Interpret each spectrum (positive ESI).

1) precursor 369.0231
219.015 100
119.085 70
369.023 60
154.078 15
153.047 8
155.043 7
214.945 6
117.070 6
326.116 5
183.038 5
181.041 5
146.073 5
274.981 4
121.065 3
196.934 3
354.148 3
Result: Fragments with one fitting formula: 119.085 C9H11+, 117.070 C9H9+. No formula scored well. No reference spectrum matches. It comes off at 5.7 min.

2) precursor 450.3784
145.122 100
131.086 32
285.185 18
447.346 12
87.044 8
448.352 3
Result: Tentative composition C24H52NO6+. A better scan would help confirm this. It comes off at 5.6 min.
Peaks: 145.122 = C8H17O2+; 131.086 = C10H11+; 87.044 = C4H7O2+

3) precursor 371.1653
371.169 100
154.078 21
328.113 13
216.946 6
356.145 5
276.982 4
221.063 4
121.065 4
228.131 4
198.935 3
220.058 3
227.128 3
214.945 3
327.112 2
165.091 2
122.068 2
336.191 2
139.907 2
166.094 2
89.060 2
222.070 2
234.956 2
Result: Fragments with one fitting formula: 121.065 C8H9O+, 89.060 C4H9O2+. No formula scored well. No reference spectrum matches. It comes off at 5.6 min.

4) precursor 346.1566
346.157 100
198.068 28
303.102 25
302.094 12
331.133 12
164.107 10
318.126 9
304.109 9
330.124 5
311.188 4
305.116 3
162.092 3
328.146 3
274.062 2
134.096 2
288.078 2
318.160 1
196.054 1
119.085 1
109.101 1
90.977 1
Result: Likely formula C20H24ClNO2 ([M+H]+, ion C20H25ClNO2+). It comes off at 5.3 min.
Structure candidates for C20H24ClNO2 [M+H]+, most likely first: CC1=CC(=O)C(C(C)C)=CC1=Nc1cc(C(C)C)c(O)c(Cl)c1C (in silico) 0.11; other 0.89
Peaks: 346.157 = precursor; 331.133 = C19H22ClNO2+•; 330.124 = C19H21ClNO2+ (CH4 lost); 328.146 = C20H23ClNO+ (H2O lost); 318.126 = C18H21ClNO2+ (C2H4 lost); 311.188 = C20H25NO2+•; 305.116 = C17H20ClNO2+•; 304.109 = C17H19ClNO2+ (C3H6 lost); 303.102 = C17H18ClNO2+•; 302.094 = C17H17ClNO2+ (C3H8 lost); 288.078 = C16H15ClNO2+ (C4H10 lost); 274.062 = C15H13ClNO2+ (C5H12 lost); 198.068 = C10H13ClNO+ (C10H12O lost); 164.107 = C10H14NO+ (C10H11ClO lost); 162.092 = C10H12NO+ (C10H13ClO lost); 134.096 = C9H12N+

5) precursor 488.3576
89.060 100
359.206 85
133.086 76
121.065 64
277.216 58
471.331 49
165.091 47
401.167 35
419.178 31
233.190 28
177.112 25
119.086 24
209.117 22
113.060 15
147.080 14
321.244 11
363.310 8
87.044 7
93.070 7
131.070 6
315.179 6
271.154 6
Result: [M+NH4]+ of C26H46O7, probably CC(C)(C)CC(C)(C)c1ccc(OCCOCCOCCOCCOCCOCCO)cc1. It comes off at 5.3 min.
Structure candidates for C26H46O7 [M+NH4]+, most likely first: CC(C)(C)CC(C)(C)c1ccc(OCCOCCOCCOCCOCCOCCO)cc1 0.74; other 0.26
Peaks: 471.331 = C26H47O7+ (NH3 lost); 363.310 = C20H43O5+ (C6H7NO2 lost); 359.206 = C18H31O7+ (piece *c1ccc(OCCOCCOCCOCCOCCOCCO)cc1); 315.179 = C16H27O6+ (C10H23NO lost); 271.154 = C14H23O5+; 233.190 = C16H25O+ (piece *CCOc1ccc(C(C)(C)CC(C)(C)C)cc1); 209.117 = C12H17O3+; 165.091 = C10H13O2+; 147.080 = C10H11O+; 131.070 = C6H11O3+; 121.065 = C8H9O+; 119.086 = C9H11+; 113.060 = C6H9O2+; 93.070 = C7H9+; 87.044 = C4H7O2+

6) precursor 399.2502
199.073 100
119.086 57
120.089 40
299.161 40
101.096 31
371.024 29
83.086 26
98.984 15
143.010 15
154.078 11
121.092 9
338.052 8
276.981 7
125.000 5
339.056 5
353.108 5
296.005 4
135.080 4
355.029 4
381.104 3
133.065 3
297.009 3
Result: [M+H]+ of C18H39O7P, probably Tri(butoxyethyl)phosphate, CCCCOCCOP(=O)(OCCOCCCC)OCCOCCCC. It comes off at 5.3 min.
Structure candidates for C18H39O7P [M+H]+, most likely first: Tri(butoxyethyl)phosphate, CCCCOCCOP(=O)(OCCOCCCC)OCCOCCCC 0.89; other 0.11
Peaks: 299.161 = C12H28O6P+ (piece *OP(=O)(OCCOCCCC)OCCOCCCC); 199.073 = C6H16O5P+; 154.078 = C12H10+•; 143.010 = C2H8O5P+; 125.000 = C2H6O4P+; 119.086 = C9H11+; 101.096 = C6H13O+ (piece *CCOCCCC); 98.984 = H4O4P+; 83.086 = C6H11+

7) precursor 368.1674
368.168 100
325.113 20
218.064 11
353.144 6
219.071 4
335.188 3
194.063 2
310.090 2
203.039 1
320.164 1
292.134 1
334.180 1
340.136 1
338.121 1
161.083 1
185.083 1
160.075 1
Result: Likely formula C22H25NO2S ([M+H]+, ion C22H26NO2S+). It comes off at 5.5 min.
Peaks: 368.168 = precursor; 353.144 = C21H23NO2S+•; 340.136 = C20H22NO2S+ (C2H4 lost); 335.188 = C22H25NO2+•; 334.180 = C22H24NO2+ (H2S lost); 325.113 = C19H19NO2S+•; 320.164 = C21H22NO2+ (CH4S lost); 310.090 = C18H16NO2S+ (C4H10 lost); 292.134 = C19H18NO2+ (C3H8S lost); 219.071 = C12H13NOS+•; 218.064 = C12H12NOS+ (C10H14O lost); 194.063 = C10H12NOS+ (C12H14O lost)

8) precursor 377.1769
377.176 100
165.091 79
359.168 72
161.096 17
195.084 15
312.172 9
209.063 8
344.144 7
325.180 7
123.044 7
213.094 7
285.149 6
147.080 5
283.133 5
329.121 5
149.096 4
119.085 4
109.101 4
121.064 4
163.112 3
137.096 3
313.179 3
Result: Losses from the precursor: H2O to 359.168. Formula candidates: C21H29O4S+ 0.86. Under C21H29O4S+: main product ions: 359.168 C21H27O3S+, 329.121 C19H21O3S+, 325.180 C21H25O3+, 313.179 C20H25O3+, 285.149 C18H21O3+, 283.133 C18H19O3+, 213.094 C11H17O2S+, 209.063 C11H13O2S+, 195.084 C11H15OS+, 165.091 C10H13O2+, 163.112 C11H15O+, 161.096 C11H13O+, 149.096 C10H13O+, 147.080 C10H11O+, 137.096 C9H13O+, 123.044 C7H7O2+, 121.064 C8H9O+, 119.085 C9H11+, 109.101 C8H13+. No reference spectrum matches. It comes off at 5.3 min.

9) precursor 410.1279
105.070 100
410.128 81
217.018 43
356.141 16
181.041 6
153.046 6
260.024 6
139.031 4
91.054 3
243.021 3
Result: Likely formula C21H25Cl2NO3 ([M+H]+, ion C21H26Cl2NO3+). It comes off at 5.6 min.
Peaks: 410.128 = precursor; 356.141 = C21H23ClNO2+ (H3ClO lost); 260.024 = C11H12Cl2NO2+ (C10H14O lost); 217.018 = C10H11Cl2O+ (C11H15NO2 lost); 181.041 = C10H10ClO+; 153.046 = C9H10Cl+; 105.070 = C8H9+

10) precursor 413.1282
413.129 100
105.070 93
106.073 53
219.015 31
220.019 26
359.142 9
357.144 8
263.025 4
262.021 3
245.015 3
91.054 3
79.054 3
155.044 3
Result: Fragments with one fitting formula: 105.070 C8H9+. No formula scored well. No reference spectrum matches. It comes off at 5.7 min.

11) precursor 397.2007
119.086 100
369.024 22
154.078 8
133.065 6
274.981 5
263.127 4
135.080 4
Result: Likely formula C24H28O5 ([M+H]+, ion C24H29O5+). It comes off at 5.6 min.
Peaks: 133.065 = C9H9O+; 119.086 = C9H11+

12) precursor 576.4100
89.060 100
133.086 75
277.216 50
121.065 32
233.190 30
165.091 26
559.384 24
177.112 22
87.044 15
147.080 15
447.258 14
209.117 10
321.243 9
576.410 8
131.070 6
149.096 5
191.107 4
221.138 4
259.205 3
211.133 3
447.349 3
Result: Tentatively Anapoe-X-114, CC(C)(C)CC(C)(C)c1ccc(OCCOCCOCCOCCOCCOCCOCCOCCO)cc1 (C30H54O9, [M+NH4]+). It comes off at 5.2 min.
Structure candidates for C30H54O9 [M+NH4]+, most likely first: Anapoe-X-114, CC(C)(C)CC(C)(C)c1ccc(OCCOCCOCCOCCOCCOCCOCCOCCO)cc1 0.53; CCCCCCCCc1ccc(OCCOCCOCCOCCOCCOCCOCCOCCO)cc1 0.11; other 0.36
Peaks: 576.410 = precursor; 559.384 = C30H55O9+ (NH3 lost); 447.258 = C22H39O9+ (C8H19N lost); 277.216 = C18H29O2+; 233.190 = C16H25O+; 209.117 = C12H17O3+; 177.112 = C8H17O4+; 165.091 = C10H13O2+; 149.096 = C10H13O+; 147.080 = C10H11O+; 133.086 = C6H13O3+; 131.070 = C6H11O3+; 121.065 = C8H9O+; 89.060 = C4H9O2+; 87.044 = C4H7O2+

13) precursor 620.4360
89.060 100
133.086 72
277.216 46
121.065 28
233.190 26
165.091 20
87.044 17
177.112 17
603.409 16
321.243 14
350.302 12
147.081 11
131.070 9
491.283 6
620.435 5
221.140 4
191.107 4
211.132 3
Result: Tentatively Igepal CA, CC(C)(C)CC(C)(C)c1ccc(OCCOCCOCCOCCOCCOCCOCCOCCOCCO)cc1 (C32H58O10, [M+NH4]+). It comes off at 5.2 min.
Structure candidates for C32H58O10 [M+NH4]+, most likely first: Igepal CA, CC(C)(C)CC(C)(C)c1ccc(OCCOCCOCCOCCOCCOCCOCCOCCOCCO)cc1 0.55; CCCCCCCCc1ccc(OCCOCCOCCOCCOCCOCCOCCOCCOCCO)cc1 0.13; other 0.32
Peaks: 620.435 = precursor; 603.409 = C32H59O10+ (NH3 lost); 491.283 = C24H43O10+ (C8H19N lost); 321.243 = C20H33O3+; 277.216 = C18H29O2+; 233.190 = C16H25O+; 177.112 = C8H17O4+; 165.091 = C10H13O2+; 147.081 = C10H11O+; 133.086 = C6H13O3+; 131.070 = C6H11O3+; 121.065 = C8H9O+; 89.060 = C4H9O2+; 87.044 = C4H7O2+

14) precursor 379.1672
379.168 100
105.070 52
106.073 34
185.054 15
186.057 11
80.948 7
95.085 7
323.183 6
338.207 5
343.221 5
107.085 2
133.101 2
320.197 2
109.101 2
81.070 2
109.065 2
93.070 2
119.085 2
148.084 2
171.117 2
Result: Fragments with one fitting formula: 105.070 C8H9+, 95.085 C7H11+. No formula scored well. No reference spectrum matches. It comes off at 5.4 min.

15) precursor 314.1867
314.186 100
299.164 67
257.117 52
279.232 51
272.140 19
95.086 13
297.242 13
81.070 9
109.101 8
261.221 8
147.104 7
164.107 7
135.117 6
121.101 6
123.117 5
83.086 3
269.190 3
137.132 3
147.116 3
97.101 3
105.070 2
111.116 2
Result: Likely formula C18H23N3O2 ([M+H]+, ion C18H24N3O2+). It comes off at 5.3 min.

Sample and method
Organism or sample type: Homo sapiens
Instrument: Q Exactive
This injection: material: tooth powder; clinical group: no disease reported; extract: methanol-water (1:1); method: C18 reverse phase, ESI positive, Q Exactive
Study: phase2 1000 teeth
